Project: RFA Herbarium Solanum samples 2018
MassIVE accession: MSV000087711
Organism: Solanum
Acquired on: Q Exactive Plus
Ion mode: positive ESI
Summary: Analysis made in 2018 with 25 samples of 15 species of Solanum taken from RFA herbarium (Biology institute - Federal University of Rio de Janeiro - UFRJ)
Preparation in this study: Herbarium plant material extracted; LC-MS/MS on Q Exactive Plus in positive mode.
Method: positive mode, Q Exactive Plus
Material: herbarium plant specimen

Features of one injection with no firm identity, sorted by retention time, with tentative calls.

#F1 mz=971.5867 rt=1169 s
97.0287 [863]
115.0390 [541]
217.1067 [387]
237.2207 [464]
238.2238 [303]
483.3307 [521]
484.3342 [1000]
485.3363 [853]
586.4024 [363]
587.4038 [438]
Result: Small ions: 115.0390 C5H7O3+, 97.0287 C5H5O2+.

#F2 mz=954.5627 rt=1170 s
85.0652 [138] C5H9O+
97.0285 [245] C5H5O2+
115.0390 [284] C5H7O3+
127.0388 [159] C6H7O3+
217.1070 [289] C10H17O5+
237.2206 [500] C16H29O+
317.1582 [234]
469.3149 [1000] C26H45O7+
483.3308 [362] C27H47O7+
571.3832 [425] C31H55O9+
Result: Ion C46H84NO19+, likely [M+NH4]+ of C46H80O19; structure open.

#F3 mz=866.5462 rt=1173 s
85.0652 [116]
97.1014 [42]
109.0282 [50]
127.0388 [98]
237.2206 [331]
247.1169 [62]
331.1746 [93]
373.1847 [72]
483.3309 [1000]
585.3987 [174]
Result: Small ions: 127.0388 C6H7O3+, 85.0652 C5H9O+.
